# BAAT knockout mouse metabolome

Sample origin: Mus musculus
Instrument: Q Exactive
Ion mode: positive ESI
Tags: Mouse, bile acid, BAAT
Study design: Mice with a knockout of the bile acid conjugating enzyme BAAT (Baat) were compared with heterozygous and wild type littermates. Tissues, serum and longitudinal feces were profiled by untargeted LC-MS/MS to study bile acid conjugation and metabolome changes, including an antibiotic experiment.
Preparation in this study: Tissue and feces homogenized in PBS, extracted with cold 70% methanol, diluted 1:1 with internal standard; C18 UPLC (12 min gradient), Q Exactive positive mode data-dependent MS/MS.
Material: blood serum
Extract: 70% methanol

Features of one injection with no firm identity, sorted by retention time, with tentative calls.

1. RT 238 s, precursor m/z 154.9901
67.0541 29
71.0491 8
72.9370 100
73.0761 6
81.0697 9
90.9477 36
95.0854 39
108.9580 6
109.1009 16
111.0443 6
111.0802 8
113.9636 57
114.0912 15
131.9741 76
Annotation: Likely inorganic or metal-containing ion. Estimated probability 0.80.

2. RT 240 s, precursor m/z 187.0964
67.0543 9 C5H7+
79.0541 24 C6H7+
81.0698 35 C6H9+
88.0216 6
95.0854 66 C7H11+ (loss of C2H4O4)
105.0698 15 C8H9+ (loss of CH6O4)
118.9673 26
119.9752 37
123.0803 100 C8H11O+ (loss of CH2O2 + H2O)
141.0909 13 C8H13O2+ (loss of CH2O2)
151.0752 21 C9H11O2+ (loss of 2 H2O)
163.9646 6
169.0859 7 C9H13O3+ (loss of H2O)
187.0980 10 precursor
Annotation: C9H15O4+; most likely C9H14O4 as [M+H]+. No structure assigned. Estimated probability 0.79.

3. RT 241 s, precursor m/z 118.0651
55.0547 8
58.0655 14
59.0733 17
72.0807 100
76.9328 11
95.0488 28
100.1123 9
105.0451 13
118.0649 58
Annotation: The ion is C8H8N+.

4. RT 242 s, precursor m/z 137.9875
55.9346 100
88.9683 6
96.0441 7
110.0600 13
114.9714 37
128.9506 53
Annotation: Likely inorganic or metal-containing ion. Estimated probability 0.80.

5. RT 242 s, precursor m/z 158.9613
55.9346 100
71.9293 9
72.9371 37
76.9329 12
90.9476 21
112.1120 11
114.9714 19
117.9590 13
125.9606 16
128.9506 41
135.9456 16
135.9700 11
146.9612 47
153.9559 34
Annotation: Likely inorganic or metal-containing ion. Estimated probability 0.80.

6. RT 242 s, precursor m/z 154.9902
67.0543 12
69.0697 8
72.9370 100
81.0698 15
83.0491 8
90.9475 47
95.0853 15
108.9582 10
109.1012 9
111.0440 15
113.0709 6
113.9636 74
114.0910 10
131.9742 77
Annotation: Likely inorganic or metal-containing ion. Estimated probability 0.80.

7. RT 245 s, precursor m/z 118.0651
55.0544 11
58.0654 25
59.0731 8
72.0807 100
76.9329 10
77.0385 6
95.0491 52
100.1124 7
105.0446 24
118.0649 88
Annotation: The ion is C8H8N+.

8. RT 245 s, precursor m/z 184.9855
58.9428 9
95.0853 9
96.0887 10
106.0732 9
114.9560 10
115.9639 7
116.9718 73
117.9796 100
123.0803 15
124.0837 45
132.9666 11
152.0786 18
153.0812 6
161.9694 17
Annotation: Likely inorganic or metal-containing ion. A better scan would help confirm this. Estimated probability 0.78.

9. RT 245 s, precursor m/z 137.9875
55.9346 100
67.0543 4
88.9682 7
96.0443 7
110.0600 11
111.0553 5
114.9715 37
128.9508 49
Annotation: Likely inorganic or metal-containing ion. Estimated probability 0.80.

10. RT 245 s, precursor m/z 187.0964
55.9345 8
67.0543 9 C5H7+
79.0541 23 C6H7+
81.0698 33 C6H9+
95.0854 62 C7H11+ (loss of C2H4O4)
105.0699 15 C8H9+ (loss of CH6O4)
118.9673 37
119.9751 42
123.0803 100 C8H11O+ (loss of CH2O2 + H2O)
134.9623 7
141.0908 12 C8H13O2+ (loss of CH2O2)
151.0750 22 C9H11O2+ (loss of 2 H2O)
169.0857 8 C9H13O3+ (loss of H2O)
187.0980 11 precursor
Annotation: C9H15O4+; most likely C9H14O4 as [M+H]+. No structure assigned. Estimated probability 0.79.

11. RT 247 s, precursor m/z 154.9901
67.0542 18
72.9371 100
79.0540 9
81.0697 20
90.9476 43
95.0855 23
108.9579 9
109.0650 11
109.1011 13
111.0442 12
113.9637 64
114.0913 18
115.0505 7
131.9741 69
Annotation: Likely iron adduct ion: FeC4H7N2O+. Estimated probability 0.95.

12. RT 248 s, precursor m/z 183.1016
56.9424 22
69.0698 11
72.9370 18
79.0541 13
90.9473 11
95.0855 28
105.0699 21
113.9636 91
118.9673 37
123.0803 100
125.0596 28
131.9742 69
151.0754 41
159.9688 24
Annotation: The ion is C10H15O3+. May be an in-source fragment. Much of the strong signal is not assigned to this ion.

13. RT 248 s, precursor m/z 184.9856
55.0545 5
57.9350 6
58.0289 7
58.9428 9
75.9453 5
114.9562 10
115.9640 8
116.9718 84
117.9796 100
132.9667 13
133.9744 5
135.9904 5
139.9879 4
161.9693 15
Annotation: Likely inorganic or metal-containing ion. Estimated probability 0.80.

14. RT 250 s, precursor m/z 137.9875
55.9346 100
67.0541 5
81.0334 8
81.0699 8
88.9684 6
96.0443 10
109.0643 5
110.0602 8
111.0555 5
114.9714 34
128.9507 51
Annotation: Likely inorganic or metal-containing ion. Estimated probability 0.80.

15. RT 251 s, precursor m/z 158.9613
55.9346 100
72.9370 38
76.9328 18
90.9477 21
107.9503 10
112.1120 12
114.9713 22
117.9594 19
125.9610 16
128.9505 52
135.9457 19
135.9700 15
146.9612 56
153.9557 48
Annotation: Likely inorganic or metal-containing ion. Estimated probability 0.80.

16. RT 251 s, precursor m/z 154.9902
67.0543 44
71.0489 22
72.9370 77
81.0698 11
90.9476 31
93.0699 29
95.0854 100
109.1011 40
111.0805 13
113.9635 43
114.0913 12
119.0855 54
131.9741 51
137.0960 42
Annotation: Likely iron adduct ion: FeC4H7N2O+. A better scan would help confirm this. Estimated probability 0.94.

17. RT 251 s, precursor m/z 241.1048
67.0545 13 C5H7+
93.0698 17 C7H9+
95.0855 32 C7H11+
109.1015 12 C8H13+
113.0599 13 C6H9O2+
119.0855 100 C9H11+
137.0961 63 C9H13O+
147.0803 27 C10H11O+ (loss of H7NaO4)
155.1061 8 C9H15O2+ (loss of CH3NaO3)
165.0906 31 C10H13O2+ (loss of H5NaO3)
183.1021 10 C10H15O3+ (loss of H3NaO2)
201.1123 10 C10H17O4+ (loss of HNaO)
223.1331 15
241.1046 73 precursor
Annotation: Best ion formula, uncertain: C10H18NaO5+. Estimated probability 0.59.

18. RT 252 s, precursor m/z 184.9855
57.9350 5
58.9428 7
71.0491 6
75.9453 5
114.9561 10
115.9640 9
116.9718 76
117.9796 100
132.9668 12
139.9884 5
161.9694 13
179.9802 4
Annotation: Likely inorganic or metal-containing ion. Estimated probability 0.80.

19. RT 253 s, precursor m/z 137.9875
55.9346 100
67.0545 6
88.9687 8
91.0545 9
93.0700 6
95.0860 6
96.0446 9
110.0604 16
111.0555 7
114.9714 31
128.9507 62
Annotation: Likely inorganic or metal-containing ion. Estimated probability 0.80.

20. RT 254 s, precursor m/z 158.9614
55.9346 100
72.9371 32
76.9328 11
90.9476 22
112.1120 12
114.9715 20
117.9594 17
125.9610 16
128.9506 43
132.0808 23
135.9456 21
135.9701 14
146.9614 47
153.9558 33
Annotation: Likely inorganic or metal-containing ion. Estimated probability 0.80.

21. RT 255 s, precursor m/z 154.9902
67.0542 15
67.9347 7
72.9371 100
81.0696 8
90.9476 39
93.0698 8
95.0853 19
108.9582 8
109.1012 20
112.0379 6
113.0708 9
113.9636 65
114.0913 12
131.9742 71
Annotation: Likely iron adduct ion: FeC4H7N2O+. Estimated probability 0.95.

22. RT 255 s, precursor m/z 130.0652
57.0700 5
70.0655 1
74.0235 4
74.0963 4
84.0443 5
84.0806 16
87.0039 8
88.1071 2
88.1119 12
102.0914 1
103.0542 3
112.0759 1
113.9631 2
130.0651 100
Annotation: The ion is C9H8N+. A better scan would help confirm this.

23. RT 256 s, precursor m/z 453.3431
55.0546 13 C4H7+
83.0854 12 C6H11+
100.1120 77 C6H14N+
110.0598 4 C6H8NO+
111.0441 4 C6H7O2+
128.0702 3 C6H10NO2+
182.1537 17 C11H20NO+
209.1652 21 C12H21N2O+
210.1484 25 C12H20NO2+
226.1910 8 C12H24N3O+
326.2809 4 C18H36N3O2+
383.9662 3
435.3317 23 C24H43N4O3+ (loss of H2O)
453.3427 100 precursor
Annotation: Tentatively O=C1CCCCC(=O)NCCCCCCNC(=O)CCCCC(=O)NCCCCCCN1 (C24H44N4O4, [M+H]+). Class: Lactams. Estimated probability 0.63.
Ranked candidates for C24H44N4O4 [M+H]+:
  O=C1CCCCC(=O)NCCCCCCNC(=O)CCCCC(=O)NCCCCCCN1, p=0.63
  O=C1CCCCCNC(=O)CCCCCNC(=O)CCCCCNC(=O)CCCCCN1, p=0.03
  none of these, p=0.34

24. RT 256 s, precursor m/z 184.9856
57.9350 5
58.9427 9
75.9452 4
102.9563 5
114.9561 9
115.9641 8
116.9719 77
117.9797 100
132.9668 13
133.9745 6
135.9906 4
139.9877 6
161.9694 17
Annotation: Likely inorganic or metal-containing ion. Estimated probability 0.80.

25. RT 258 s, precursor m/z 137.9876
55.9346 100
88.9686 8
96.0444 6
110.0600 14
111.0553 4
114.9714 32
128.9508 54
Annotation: Likely inorganic or metal-containing ion. Estimated probability 0.80.

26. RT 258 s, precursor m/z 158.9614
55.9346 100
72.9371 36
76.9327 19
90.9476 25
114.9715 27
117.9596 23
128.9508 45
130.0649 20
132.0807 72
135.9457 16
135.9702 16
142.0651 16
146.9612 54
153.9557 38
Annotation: Likely inorganic or metal-containing ion. Estimated probability 0.80.

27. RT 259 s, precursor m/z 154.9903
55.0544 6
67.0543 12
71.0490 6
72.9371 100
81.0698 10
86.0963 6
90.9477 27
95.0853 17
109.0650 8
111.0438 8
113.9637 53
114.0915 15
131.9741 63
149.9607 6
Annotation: Likely iron adduct ion: FeC4H7N2O+. Estimated probability 0.95.

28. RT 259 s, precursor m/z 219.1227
61.9696 4
69.0698 34 C5H9+
85.9154 4
87.0440 100 C4H7O2+
87.0802 38 C5H11O+
105.0909 40 C5H13O2+
106.0819 5
115.0389 93 C5H7O3+
120.0449 17
133.0495 10 C5H9O4+ (loss of C5H10O)
146.0601 71
174.0548 42
Annotation: Tentatively neopentyl glycol glutarate, CC(C)(CO)COC(=O)CCCC(=O)O (C10H18O5, [M+H]+). A better scan would help confirm this. Estimated probability 0.58.
Ranked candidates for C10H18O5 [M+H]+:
  neopentyl glycol glutarate, CC(C)(CO)COC(=O)CCCC(=O)O, p=0.58
  5-(5-hydroxypentoxy)-5-oxopentanoic acid, O=C(O)CCCC(=O)OCCCCCO, p=0.04
  none of these, p=0.38

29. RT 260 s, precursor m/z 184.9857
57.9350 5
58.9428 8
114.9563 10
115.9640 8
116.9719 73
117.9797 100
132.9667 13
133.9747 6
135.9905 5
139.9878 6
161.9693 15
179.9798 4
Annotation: Likely inorganic or metal-containing ion. Estimated probability 0.80.
